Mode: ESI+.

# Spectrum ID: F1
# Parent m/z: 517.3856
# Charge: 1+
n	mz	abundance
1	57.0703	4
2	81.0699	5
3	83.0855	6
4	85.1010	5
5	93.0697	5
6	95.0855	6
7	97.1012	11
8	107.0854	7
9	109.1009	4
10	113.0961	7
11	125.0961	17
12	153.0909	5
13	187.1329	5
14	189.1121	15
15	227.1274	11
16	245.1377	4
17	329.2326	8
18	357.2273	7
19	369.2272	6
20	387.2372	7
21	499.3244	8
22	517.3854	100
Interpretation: Low-mass fragments fit 153.0909 C9H13O2+, 113.0961 C7H13O+, 109.1009 C8H13+, 107.0854 C8H11+, 97.1012 C7H13+, 95.0855 C7H11+, 93.0697 C7H9+, 85.1010 C6H13+, 83.0855 C6H11+, 81.0699 C6H9+, 57.0703 C4H9+. Candidate ion formulas, none certain: C27H53N2O7+ 0.26. Elutes at 6.7 min.

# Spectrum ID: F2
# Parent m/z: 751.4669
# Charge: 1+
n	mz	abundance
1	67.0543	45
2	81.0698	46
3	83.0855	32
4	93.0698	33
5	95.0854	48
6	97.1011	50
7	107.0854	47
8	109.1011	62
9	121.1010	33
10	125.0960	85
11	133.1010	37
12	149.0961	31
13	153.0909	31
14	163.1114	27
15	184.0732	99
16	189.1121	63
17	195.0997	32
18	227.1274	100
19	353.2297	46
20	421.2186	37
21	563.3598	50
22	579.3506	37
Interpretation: Low-mass fragments fit 163.1114 C11H15O+, 153.0909 C9H13O2+, 149.0961 C10H13O+, 133.1010 C10H13+, 109.1011 C8H13+, 107.0854 C8H11+, 97.1011 C7H13+, 95.0854 C7H11+, 93.0698 C7H9+, 83.0855 C6H11+, 81.0698 C6H9+, 67.0543 C5H7+. Elutes at 6.6 min.

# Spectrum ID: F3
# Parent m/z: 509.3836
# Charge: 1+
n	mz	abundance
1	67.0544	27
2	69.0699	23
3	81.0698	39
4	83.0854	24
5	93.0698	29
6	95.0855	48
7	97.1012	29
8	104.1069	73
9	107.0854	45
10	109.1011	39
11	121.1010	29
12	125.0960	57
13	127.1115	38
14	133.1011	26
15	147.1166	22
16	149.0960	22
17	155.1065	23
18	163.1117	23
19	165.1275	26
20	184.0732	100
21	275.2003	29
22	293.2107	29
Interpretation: Low-mass fragments fit 165.1275 C11H17O+, 163.1117 C11H15O+, 155.1065 C9H15O2+, 149.0960 C10H13O+, 147.1166 C11H15+, 133.1011 C10H13+, 127.1115 C8H15O+, 109.1011 C8H13+, 107.0854 C8H11+, 104.1069 C5H14NO+, 97.1012 C7H13+, 95.0855 C7H11+, 93.0698 C7H9+, 83.0854 C6H11+, 81.0698 C6H9+, 69.0699 C5H9+, 67.0544 C5H7+. Elutes at 6.7 min.

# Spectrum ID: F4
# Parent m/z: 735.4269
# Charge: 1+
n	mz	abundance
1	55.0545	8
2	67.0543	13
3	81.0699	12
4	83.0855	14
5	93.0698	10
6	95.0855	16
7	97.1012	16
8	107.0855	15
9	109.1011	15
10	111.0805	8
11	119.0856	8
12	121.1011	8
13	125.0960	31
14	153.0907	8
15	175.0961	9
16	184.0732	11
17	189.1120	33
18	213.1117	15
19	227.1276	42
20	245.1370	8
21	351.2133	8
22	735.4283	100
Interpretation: Low-mass fragments fit 119.0856 C9H11+, 111.0805 C7H11O+, 109.1011 C8H13+, 107.0855 C8H11+, 97.1012 C7H13+, 95.0855 C7H11+, 93.0698 C7H9+, 83.0855 C6H11+, 81.0699 C6H9+, 67.0543 C5H7+, 55.0545 C4H7+. Candidate ion formulas, none certain: C35H63N2O14+ 0.26. Elutes at 6.7 min.

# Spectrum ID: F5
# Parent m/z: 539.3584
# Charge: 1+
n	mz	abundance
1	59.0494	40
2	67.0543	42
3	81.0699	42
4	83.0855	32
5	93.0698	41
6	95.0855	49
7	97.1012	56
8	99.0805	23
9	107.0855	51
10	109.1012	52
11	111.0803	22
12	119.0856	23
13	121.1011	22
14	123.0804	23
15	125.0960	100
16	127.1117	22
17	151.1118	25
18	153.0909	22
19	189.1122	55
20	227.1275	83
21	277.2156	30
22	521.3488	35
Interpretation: Ion formula probably C30H51O8+. Elutes at 6.5 min.
Peak formulas, by exact mass: 59.0494 C3H7O+; 67.0543 C5H7+; 81.0699 C6H9+; 83.0855 C6H11+; 93.0698 C7H9+; 95.0855 C7H11+; 97.1012 C7H13+; 99.0805 C6H11O+; 107.0855 C8H11+; 109.1012 C8H13+; 111.0803 C7H11O+; 119.0856 C9H11+; 123.0804 C8H11O+; 127.1117 C8H15O+; 151.1118 C10H15O+; 153.0909 C9H13O2+; 189.1122 C9H17O4+; 227.1275 C12H19O4+; 277.2156 C18H29O2+

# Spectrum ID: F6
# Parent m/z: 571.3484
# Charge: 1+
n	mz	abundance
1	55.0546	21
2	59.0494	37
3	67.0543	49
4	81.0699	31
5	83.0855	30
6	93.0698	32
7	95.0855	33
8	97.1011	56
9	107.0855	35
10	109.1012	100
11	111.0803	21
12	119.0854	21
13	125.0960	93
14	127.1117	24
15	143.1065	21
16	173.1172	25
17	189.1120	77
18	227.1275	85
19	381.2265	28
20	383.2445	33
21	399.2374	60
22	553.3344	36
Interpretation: Ion formula probably C30H51O10+. Elutes at 6.6 min.
Peak formulas, by exact mass: 55.0546 C4H7+; 59.0494 C3H7O+; 67.0543 C5H7+; 81.0699 C6H9+; 83.0855 C6H11+; 93.0698 C7H9+; 95.0855 C7H11+; 97.1011 C7H13+; 107.0855 C8H11+; 109.1012 C8H13+; 111.0803 C7H11O+; 119.0854 C9H11+; 127.1117 C8H15O+; 143.1065 C8H15O2+; 173.1172 C9H17O3+; 189.1120 C9H17O4+; 227.1275 C12H19O4+; 381.2265 C21H33O6+; 399.2374 C21H35O7+

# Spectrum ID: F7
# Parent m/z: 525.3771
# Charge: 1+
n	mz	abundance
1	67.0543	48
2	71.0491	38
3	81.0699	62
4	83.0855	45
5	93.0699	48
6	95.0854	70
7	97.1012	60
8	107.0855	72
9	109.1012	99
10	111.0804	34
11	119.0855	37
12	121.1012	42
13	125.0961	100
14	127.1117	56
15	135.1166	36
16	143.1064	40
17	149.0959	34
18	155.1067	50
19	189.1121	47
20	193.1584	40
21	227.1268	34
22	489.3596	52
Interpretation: Ion C30H53O7+, likely [M+H]+ of C30H52O7; structure open. Likely class: Prenol lipids. Elutes at 6.7 min.
Peak formulas, by exact mass: 67.0543 C5H7+; 71.0491 C4H7O+; 81.0699 C6H9+; 83.0855 C6H11+; 93.0699 C7H9+; 95.0854 C7H11+; 97.1012 C7H13+; 107.0855 C8H11+; 109.1012 C8H13+; 111.0804 C7H11O+; 119.0855 C9H11+; 127.1117 C8H15O+; 135.1166 C10H15+; 143.1064 C8H15O2+; 149.0959 C10H13O+; 155.1067 C9H15O2+; 189.1121 C9H17O4+; 193.1584 C13H21O+; 227.1268 C12H19O4+

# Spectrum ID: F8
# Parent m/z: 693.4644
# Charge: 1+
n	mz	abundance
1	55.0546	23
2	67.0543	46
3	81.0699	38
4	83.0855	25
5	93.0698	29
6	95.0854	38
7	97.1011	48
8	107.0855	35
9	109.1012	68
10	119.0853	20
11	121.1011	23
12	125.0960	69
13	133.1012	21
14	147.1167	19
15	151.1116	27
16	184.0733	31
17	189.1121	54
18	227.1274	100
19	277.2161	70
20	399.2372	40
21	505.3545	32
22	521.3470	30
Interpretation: Low-mass fragments fit 151.1116 C10H15O+, 147.1167 C11H15+, 133.1012 C10H13+, 119.0853 C9H11+, 109.1012 C8H13+, 107.0855 C8H11+, 97.1011 C7H13+, 95.0854 C7H11+, 93.0698 C7H9+, 83.0855 C6H11+, 81.0699 C6H9+, 67.0543 C5H7+, 55.0546 C4H7+. Candidate ion formulas, none certain: C33H65N4O11+ 0.14. Elutes at 6.5 min.

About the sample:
Source given for the study: built environment
Acquired on: Q Exactive
Study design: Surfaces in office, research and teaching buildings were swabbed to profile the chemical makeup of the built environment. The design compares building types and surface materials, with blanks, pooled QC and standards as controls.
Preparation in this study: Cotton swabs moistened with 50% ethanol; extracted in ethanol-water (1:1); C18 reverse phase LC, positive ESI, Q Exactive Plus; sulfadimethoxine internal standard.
Method: C18 positive ESI Q Exactive Plus
Extract: 50% ethanol
Dataset: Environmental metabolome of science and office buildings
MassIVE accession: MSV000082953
